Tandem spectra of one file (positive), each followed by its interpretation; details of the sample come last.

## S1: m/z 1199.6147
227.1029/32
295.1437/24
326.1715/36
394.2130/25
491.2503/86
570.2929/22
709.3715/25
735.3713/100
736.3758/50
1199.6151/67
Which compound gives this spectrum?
Tentative composition C64H83N10O13+. Estimated probability 0.66. Elutes at 321 s.
Chance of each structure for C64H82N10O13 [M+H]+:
CC(NC(=O)C(NC(=O)C(Cc1ccccc1)NC(=O)C(N)Cc1ccccc1)C(C)C)C(=O)N1CCCC1C(=O)NC(Cc1ccccc1)C(=O)N1CCCC1C(=O)NC(CCC(=O)O)C(=O)NC(C(=O)NC(Cc1ccccc1)C(=O)O)C(C)C (in silico) (0.11)
something else (0.89)

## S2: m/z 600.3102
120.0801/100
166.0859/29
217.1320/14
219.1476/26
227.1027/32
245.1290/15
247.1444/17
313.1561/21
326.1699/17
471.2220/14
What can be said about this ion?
Fragments with one fitting formula: 120.0801 C8H10N+. Elutes at 326 s.

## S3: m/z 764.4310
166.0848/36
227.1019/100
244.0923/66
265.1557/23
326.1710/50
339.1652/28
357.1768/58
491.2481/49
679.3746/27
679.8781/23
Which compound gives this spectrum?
Not annotated. Elutes at 328 s.

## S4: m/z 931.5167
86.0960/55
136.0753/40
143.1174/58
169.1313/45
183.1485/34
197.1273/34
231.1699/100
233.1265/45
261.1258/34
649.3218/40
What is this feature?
Fragments with one fitting formula: 86.0960 C5H12N+. Elutes at 328 s.

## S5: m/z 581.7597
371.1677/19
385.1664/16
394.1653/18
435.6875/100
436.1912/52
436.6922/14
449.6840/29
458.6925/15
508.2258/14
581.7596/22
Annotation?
Unknown. Elutes at 336 s.

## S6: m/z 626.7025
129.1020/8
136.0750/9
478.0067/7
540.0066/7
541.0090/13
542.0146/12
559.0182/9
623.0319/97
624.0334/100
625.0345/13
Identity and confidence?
Fragments with one fitting formula: 129.1020 C6H13N2O+. Elutes at 342 s.

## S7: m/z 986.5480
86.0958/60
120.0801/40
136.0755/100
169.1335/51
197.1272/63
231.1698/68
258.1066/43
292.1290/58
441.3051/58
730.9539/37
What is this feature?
Fragments with one fitting formula: 169.1335 C9H17N2O+, 136.0755 C8H10NO+, 120.0801 C8H10N+, 86.0958 C5H12N+. Elutes at 331 s.

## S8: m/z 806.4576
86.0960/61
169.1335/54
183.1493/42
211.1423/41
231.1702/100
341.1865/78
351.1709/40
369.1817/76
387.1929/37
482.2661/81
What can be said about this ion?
Fragments with one fitting formula: 169.1335 C9H17N2O+, 86.0960 C5H12N+. Elutes at 320 s.

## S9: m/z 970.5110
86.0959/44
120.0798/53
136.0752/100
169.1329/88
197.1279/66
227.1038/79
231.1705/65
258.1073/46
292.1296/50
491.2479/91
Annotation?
Fragments with one fitting formula: 120.0798 C8H10N+, 86.0959 C5H12N+. Elutes at 330 s.

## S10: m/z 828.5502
184.0721/100
185.0759/10
305.9822/11
645.4848/22
646.4861/10
685.6164/40
686.6147/16
769.4734/14 = C43H71NaO8P+ (loss of C3H9N)
770.4836/10 = C43H72NaO8P+•
828.5520/16 = precursor
Annotation?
Tentative composition C46H80NNaO8P+. Likely class: Glycerophospholipids. Estimated probability 0.85. Elutes at 595 s.

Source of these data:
Source given for the study: food metagenome
Acquired on: maXis
Preparation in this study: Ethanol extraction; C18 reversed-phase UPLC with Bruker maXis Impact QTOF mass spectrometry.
Sample: material: food; extract: ethanol; method: C18 RP-UPLC, Bruker maXis Impact QTOF
Project: ONR - Human Diet - QTOF
